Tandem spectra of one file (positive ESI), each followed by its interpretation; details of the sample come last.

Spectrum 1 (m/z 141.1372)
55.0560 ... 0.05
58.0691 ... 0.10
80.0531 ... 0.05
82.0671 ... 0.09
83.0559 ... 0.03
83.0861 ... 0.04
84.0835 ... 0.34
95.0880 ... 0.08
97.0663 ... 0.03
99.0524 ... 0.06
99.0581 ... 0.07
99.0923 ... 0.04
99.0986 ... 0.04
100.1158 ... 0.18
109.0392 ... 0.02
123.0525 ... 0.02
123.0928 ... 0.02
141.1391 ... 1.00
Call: Unassigned. Retention time: 145 s.

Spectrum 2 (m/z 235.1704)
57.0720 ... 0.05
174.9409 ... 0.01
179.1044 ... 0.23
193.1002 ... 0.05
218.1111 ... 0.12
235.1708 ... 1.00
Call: Best ion formula, uncertain: C15H23O2+. A better scan would help confirm this. Retention time: 157 s.

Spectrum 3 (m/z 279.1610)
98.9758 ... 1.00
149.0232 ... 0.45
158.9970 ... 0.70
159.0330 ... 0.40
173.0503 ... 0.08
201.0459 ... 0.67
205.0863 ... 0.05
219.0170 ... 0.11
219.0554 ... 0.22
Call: Likely calcium adduct ion: CaC10H27N2O4+. Estimated probability 0.73. Retention time: 161 s.

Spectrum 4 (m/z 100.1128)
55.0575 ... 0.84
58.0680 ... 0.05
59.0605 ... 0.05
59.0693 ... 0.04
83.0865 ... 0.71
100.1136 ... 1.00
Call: Precursor loses NH3 to 83.0865. Ion formula C6H14N+; adduct and structure open. Retention time: 168 s.

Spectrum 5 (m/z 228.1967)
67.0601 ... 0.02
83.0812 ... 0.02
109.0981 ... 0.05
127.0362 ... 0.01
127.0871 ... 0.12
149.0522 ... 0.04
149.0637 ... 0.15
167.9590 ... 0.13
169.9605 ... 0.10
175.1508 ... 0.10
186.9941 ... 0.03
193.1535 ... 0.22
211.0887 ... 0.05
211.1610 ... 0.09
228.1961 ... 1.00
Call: Ion formula C13H26NO2+; adduct and structure open. A better scan would help confirm this. Retention time: 178 s.

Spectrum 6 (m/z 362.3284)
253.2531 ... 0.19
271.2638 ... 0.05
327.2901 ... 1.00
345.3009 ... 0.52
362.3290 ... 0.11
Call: Precursor loses NH3 to 345.3009, H2O + NH3 to 327.2901. Fragment formulas: 345.3009 C20H41O4+, 327.2901 C20H39O3+. Probably MG 17:0, C20H40O4, as [M+NH4]+. Estimated probability 0.83. Retention time: 186 s.

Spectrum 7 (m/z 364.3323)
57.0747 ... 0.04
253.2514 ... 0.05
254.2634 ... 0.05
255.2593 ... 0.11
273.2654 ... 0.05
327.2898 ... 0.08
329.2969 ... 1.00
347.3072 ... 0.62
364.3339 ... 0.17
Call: Precursor loses NH3 to 347.3072, H2O + NH3 to 329.2969. Candidate ion formulas, none certain: C22H42N3O+ (54% of fragment height). The first would be C22H41N3O as [M+H]+. Retention time: 192 s.

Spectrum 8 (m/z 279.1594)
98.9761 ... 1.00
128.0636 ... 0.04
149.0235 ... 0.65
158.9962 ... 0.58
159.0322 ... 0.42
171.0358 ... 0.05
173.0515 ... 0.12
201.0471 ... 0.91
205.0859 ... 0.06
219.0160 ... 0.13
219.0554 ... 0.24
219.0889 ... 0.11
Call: Likely calcium adduct ion: CaC10H27N2O4+. Estimated probability 0.73. Retention time: 248 s.

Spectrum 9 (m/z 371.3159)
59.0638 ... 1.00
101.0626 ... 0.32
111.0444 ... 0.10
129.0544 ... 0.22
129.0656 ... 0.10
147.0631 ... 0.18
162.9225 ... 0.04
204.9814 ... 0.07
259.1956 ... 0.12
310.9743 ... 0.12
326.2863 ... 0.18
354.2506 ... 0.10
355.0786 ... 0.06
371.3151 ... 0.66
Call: Ion formula C22H43O4+; adduct and structure open. A better scan would help confirm this. Retention time: 249 s.

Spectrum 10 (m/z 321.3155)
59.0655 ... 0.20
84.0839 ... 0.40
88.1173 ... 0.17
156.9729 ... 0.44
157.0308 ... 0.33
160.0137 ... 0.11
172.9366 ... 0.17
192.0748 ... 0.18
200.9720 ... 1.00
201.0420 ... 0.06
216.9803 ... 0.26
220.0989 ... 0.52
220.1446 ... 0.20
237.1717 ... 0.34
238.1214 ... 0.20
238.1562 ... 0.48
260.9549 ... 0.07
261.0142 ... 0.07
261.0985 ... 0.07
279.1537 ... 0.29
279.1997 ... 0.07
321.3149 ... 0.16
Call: Best ion formula, uncertain: C22H41O+. A better scan would help confirm this. Retention time: 268 s.

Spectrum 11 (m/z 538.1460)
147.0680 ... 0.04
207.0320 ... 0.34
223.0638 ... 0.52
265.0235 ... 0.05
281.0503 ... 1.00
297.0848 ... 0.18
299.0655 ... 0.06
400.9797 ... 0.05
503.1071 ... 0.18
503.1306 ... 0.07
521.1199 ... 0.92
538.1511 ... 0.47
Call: Likely siloxane background ion. Estimated probability 0.95. Retention time: 277 s.

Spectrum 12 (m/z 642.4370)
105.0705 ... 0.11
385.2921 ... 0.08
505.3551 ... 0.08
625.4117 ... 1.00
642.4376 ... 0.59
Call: Precursor loses NH3 to 625.4117. Main product ions: 625.4117 C38H57O7+, 505.3551 C30H49O6+, 105.0705 C8H9+. Best ion formula, uncertain: C38H60NO7+. Estimated probability 0.51. Retention time: 297 s.
Structure candidates for C38H56O7 [M+NH4]+, most likely first: CCCCCCCCCCCCCCCC(=O)OCC(O)C1OC(c2ccc(C)cc2)OC2COC(c3ccc(C)cc3)OC21 (in silico) 10%; not listed 90%

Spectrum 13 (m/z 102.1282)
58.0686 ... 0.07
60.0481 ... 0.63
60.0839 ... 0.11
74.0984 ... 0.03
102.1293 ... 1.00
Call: Best ion formula, uncertain: C6H16N+. Retention time: 377 s.

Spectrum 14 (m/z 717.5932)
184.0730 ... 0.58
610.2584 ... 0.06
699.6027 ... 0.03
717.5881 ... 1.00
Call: Ion C40H82N2O6P+, likely [M+H]+ of C40H81N2O6P; structure open. Estimated probability 0.81. Retention time: 379 s.

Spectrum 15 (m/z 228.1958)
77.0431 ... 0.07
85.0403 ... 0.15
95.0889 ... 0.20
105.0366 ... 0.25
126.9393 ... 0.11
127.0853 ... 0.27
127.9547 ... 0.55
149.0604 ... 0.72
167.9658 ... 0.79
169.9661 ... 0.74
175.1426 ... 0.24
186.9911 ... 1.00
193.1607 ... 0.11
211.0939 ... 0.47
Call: Precursor loses H2O + NH3 to 193.1607. Retention time: 381 s.

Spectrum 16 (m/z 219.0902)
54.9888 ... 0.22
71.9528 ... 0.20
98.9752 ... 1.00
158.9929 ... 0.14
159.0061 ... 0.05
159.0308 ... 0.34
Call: Likely metal adduct ion. Estimated probability 0.71. Retention time: 387 s.

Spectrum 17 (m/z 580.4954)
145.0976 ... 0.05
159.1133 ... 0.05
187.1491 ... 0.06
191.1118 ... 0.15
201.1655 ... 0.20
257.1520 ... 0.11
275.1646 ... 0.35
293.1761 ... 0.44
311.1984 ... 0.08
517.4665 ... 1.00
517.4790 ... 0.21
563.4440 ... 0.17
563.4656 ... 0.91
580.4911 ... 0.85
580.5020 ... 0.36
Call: Fragments: 563.4656 C35H63O5+, 517.4665 C34H61O3+, 293.1761 C17H25O4+, 275.1646 C17H23O3+. Ion C35H66NO5+, likely [M+NH4]+ of C35H62O5; structure open. Estimated probability 0.85. Retention time: 406 s.

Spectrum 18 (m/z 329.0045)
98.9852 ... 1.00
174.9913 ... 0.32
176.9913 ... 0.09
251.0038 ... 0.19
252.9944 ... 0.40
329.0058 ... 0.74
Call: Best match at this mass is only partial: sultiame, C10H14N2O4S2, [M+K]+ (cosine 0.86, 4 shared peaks). Retention time: 412 s.

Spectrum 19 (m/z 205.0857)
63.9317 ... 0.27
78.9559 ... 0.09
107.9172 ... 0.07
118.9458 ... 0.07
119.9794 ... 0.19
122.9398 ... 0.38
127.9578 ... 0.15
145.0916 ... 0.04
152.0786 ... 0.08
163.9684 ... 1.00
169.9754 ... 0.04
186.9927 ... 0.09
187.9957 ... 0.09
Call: Likely inorganic or metal-containing ion. Estimated probability 0.80. Retention time: 416 s.

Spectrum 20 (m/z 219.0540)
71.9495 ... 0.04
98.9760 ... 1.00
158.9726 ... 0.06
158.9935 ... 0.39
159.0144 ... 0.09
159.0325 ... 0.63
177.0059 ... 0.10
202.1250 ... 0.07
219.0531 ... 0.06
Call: Likely metal adduct ion. Estimated probability 0.60. Retention time: 417 s.

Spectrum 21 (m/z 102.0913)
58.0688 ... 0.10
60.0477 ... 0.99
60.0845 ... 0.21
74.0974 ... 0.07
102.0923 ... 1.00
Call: Best ion formula, uncertain: C5H12NO+. Retention time: 418 s.

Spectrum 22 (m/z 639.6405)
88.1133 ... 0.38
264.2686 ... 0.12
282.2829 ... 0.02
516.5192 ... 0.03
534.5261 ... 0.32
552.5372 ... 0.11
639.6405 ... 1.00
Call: Fragments with one fitting formula: 88.1133 C5H14N+. Candidate ion formulas, none certain: C40H83N2O3+ (62% of fragment height). Retention time: 430 s.

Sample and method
Method: positive ion mode
Run type: standard
Material: lipid standards
Study: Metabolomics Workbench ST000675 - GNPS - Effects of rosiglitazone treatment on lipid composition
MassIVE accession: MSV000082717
